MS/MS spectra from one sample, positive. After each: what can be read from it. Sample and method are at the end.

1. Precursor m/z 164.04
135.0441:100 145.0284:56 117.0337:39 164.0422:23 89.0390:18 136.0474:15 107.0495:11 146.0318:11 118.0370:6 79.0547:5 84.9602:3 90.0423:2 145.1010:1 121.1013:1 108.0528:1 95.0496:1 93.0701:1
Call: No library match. Formula: undetermined. Low-mass fragments fit 89.0390 C7H5+. Retention 1.9 min.

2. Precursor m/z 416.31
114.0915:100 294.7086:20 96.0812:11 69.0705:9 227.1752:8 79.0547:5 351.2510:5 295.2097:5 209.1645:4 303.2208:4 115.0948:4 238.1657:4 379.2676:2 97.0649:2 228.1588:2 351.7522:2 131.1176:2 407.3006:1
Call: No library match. Formula: undetermined. Low-mass fragments fit 114.0915 C6H12NO+, 96.0812 C6H10N+, 79.0547 C6H7+, 69.0705 C5H9+. Retention 2.0 min.

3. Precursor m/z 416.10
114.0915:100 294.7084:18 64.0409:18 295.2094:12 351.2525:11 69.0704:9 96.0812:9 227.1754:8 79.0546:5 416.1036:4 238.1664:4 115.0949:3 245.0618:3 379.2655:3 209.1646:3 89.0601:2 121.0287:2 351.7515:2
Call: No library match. Formula: undetermined. Low-mass fragments fit 114.0915 C6H12NO+, 96.0812 C6H10N+, 69.0704 C5H9+. Retention 2.0 min.

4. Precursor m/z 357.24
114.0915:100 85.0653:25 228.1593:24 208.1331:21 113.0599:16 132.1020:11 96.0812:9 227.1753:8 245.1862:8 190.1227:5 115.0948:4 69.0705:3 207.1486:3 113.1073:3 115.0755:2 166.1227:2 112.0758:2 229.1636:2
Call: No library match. Formula: undetermined. Low-mass fragments fit 132.1020 C6H14NO2+, 114.0915 C6H12NO+, 113.0599 C6H9O2+, 96.0812 C6H10N+, 85.0653 C5H9O+. Retention 2.0 min.

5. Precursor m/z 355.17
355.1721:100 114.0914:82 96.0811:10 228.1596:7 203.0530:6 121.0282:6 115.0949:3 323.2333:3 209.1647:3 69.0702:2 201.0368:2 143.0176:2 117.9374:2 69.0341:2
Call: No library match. Formula: undetermined. Low-mass fragments fit 114.0914 C6H12NO+, 96.0811 C6H10N+. Retention 2.0 min.

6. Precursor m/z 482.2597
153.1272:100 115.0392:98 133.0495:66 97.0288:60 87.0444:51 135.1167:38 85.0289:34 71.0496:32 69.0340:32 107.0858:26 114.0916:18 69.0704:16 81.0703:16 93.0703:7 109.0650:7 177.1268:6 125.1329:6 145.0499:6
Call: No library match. Formula: undetermined. Low-mass fragments fit 153.1272 C10H17O+, 145.0499 C6H9O4+, 135.1167 C10H15+, 133.0495 C5H9O4+, 125.1329 C9H17+, 115.0392 C5H7O3+, 114.0916 C6H12NO+, 109.0650 C7H9O+, 107.0858 C8H11+, 97.0288 C5H5O2+, 93.0703 C7H9+, 87.0444 C4H7O2+, 85.0289 C4H5O2+, 81.0703 C6H9+, 71.0496 C4H7O+, 69.0704 C5H9+, 69.0340 C4H5O+. Retention 2.0 min.

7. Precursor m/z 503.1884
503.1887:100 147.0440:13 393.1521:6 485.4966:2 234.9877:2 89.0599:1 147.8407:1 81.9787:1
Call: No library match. Formula: undetermined. Low-mass fragments fit 89.0599 C4H9O2+. Retention 2.1 min.

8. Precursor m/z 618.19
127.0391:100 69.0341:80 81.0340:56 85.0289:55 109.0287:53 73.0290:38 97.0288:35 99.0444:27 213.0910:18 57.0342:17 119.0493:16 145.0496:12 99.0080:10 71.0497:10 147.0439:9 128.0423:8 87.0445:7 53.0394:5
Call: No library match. Formula: undetermined. Low-mass fragments fit 145.0496 C6H9O4+, 127.0391 C6H7O3+, 109.0287 C6H5O2+, 99.0444 C5H7O2+, 99.0080 C4H3O3+, 97.0288 C5H5O2+, 87.0445 C4H7O2+, 85.0289 C4H5O2+, 81.0340 C5H5O+, 73.0290 C3H5O2+, 71.0497 C4H7O+, 69.0341 C4H5O+. Retention 2.1 min.

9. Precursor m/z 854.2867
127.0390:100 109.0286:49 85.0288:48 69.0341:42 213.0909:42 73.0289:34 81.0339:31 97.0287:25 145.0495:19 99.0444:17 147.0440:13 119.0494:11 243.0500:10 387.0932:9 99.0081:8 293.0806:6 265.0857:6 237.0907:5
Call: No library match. Formula: undetermined. Low-mass fragments fit 127.0390 C6H7O3+, 109.0286 C6H5O2+, 99.0444 C5H7O2+, 99.0081 C4H3O3+, 97.0287 C5H5O2+, 85.0288 C4H5O2+, 81.0339 C5H5O+, 73.0289 C3H5O2+, 69.0341 C4H5O+. Retention 2.1 min.

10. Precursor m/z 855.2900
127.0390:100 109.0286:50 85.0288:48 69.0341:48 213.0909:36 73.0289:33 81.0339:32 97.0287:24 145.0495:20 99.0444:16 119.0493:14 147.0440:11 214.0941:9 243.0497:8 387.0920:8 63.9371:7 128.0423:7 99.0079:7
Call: Likely formula C42H44O18 ([M+NH4]+, ion C42H48NO18+). What was isolated is the M+1 isotope of that ion. (p = 0.81). Retention 2.1 min.

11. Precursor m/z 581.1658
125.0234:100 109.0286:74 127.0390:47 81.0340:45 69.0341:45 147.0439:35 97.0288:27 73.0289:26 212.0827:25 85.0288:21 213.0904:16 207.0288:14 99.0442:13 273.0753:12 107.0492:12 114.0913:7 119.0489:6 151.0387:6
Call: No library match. Formula: undetermined. Low-mass fragments fit 151.0387 C8H7O3+, 127.0390 C6H7O3+, 125.0234 C6H5O3+, 119.0489 C8H7O+, 114.0913 C6H12NO+, 109.0286 C6H5O2+, 107.0492 C7H7O+, 99.0442 C5H7O2+, 97.0288 C5H5O2+, 85.0288 C4H5O2+, 81.0340 C5H5O+, 73.0289 C3H5O2+, 69.0341 C4H5O+. Retention 2.1 min.

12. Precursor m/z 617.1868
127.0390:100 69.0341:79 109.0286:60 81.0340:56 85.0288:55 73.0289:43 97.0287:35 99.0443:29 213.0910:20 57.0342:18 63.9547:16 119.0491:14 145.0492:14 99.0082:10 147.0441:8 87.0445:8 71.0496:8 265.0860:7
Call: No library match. Formula: undetermined. Low-mass fragments fit 127.0390 C6H7O3+, 109.0286 C6H5O2+, 99.0443 C5H7O2+, 99.0082 C4H3O3+, 97.0287 C5H5O2+, 87.0445 C4H7O2+, 85.0288 C4H5O2+, 81.0340 C5H5O+, 73.0289 C3H5O2+, 71.0496 C4H7O+, 69.0341 C4H5O+. Retention 2.1 min.

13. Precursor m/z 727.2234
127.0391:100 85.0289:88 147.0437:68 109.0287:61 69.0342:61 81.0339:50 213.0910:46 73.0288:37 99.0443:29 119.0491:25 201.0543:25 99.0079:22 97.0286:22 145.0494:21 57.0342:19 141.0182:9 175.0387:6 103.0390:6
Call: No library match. Formula: undetermined. Low-mass fragments fit 141.0182 C6H5O4+, 127.0391 C6H7O3+, 109.0287 C6H5O2+, 103.0390 C4H7O3+, 99.0443 C5H7O2+, 99.0079 C4H3O3+, 97.0286 C5H5O2+, 85.0289 C4H5O2+, 81.0339 C5H5O+, 73.0288 C3H5O2+. Retention 2.1 min.

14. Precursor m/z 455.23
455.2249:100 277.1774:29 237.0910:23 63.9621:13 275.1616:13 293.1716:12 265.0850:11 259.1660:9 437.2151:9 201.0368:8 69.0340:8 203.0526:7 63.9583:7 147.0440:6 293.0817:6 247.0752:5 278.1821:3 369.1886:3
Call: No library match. Formula: undetermined. Low-mass fragments fit 69.0340 C4H5O+. Retention 2.1 min.

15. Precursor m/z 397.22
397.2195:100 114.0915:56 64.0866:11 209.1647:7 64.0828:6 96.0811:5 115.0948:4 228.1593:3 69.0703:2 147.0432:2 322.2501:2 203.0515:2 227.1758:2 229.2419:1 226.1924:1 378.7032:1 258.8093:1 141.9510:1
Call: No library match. Formula: undetermined. Low-mass fragments fit 114.0915 C6H12NO+, 96.0811 C6H10N+. Retention 2.2 min.

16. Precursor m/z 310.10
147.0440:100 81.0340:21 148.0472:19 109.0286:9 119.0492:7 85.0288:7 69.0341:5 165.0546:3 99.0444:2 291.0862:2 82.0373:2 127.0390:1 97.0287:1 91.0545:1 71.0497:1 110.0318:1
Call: Best ion formula, uncertain: C15H17O7+. What was isolated is the M+1 isotope of that ion. (p = 0.76). Retention 2.2 min.

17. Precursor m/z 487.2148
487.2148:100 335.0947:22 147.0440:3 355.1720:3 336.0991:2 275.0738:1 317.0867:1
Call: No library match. Formula: undetermined. Retention 2.2 min.

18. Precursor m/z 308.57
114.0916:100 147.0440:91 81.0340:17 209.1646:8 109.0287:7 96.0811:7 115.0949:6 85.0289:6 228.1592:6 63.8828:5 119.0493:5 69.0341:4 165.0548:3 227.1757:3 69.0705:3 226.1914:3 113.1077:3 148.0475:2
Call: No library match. Formula: undetermined. Low-mass fragments fit 96.0811 C6H10N+, 85.0289 C4H5O2+, 81.0340 C5H5O+. Retention 2.2 min.

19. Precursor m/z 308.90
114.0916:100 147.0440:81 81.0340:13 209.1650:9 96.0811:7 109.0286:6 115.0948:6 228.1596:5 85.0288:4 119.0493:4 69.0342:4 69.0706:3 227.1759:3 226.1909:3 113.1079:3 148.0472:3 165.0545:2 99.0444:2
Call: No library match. Formula: undetermined. Low-mass fragments fit 96.0811 C6H10N+, 81.0340 C5H5O+. Retention 2.2 min.

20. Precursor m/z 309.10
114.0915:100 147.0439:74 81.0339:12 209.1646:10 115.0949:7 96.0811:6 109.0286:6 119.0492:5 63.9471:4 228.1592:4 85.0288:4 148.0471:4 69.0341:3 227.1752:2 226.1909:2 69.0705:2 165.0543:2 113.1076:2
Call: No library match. Formula: undetermined. Low-mass fragments fit 114.0915 C6H12NO+, 109.0286 C6H5O2+, 96.0811 C6H10N+, 81.0339 C5H5O+. Retention 2.2 min.

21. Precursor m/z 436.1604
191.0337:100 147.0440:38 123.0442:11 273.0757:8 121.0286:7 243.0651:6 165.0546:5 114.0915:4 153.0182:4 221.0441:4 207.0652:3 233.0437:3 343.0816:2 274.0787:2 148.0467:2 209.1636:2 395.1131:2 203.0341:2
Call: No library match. Formula: undetermined. Low-mass fragments fit 123.0442 C7H7O2+. Retention 2.3 min.

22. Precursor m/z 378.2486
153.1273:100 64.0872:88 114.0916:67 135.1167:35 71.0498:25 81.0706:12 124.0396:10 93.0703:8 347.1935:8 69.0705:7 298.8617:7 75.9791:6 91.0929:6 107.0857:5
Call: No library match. Formula: undetermined. Low-mass fragments fit 153.1273 C10H17O+, 135.1167 C10H15+, 124.0396 C6H6NO2+, 114.0916 C6H12NO+, 107.0857 C8H11+, 93.0703 C7H9+, 71.0498 C4H7O+. Retention 2.4 min.

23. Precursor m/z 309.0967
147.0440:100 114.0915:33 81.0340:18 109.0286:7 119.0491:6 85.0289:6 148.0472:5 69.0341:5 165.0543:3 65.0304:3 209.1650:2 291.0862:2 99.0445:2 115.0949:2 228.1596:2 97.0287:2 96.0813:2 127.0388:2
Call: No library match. Formula: undetermined. Low-mass fragments fit 114.0915 C6H12NO+, 109.0286 C6H5O2+, 85.0289 C4H5O2+, 81.0340 C5H5O+, 69.0341 C4H5O+. Retention 2.4 min.

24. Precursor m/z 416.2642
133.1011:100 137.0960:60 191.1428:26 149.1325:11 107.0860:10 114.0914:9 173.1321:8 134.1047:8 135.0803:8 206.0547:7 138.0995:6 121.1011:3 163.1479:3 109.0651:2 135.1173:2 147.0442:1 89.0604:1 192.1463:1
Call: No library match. Formula: undetermined. Low-mass fragments fit 173.1321 C13H17+, 149.1325 C11H17+, 137.0960 C9H13O+, 135.0803 C9H11O+, 133.1011 C10H13+, 114.0914 C6H12NO+, 107.0860 C8H11+. Retention 2.4 min.

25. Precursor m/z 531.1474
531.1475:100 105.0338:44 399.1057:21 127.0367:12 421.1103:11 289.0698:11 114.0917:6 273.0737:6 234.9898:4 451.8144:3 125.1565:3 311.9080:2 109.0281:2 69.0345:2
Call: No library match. Formula: undetermined. Low-mass fragments fit 114.0917 C6H12NO+, 109.0281 C6H5O2+. Retention 2.5 min.

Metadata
Organism or sample type: Euphorbiaceae
Acquired on: Q-Exactive Plus
Preparation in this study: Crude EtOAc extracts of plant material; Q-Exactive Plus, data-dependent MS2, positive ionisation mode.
Method: Q-Exactive Plus, ddMS2, positive mode
Material: plant crude extract
Setting: New Caledonia
Extract: ethyl acetate
Data set: New Caledonian Euphorbiaceae part1
MassIVE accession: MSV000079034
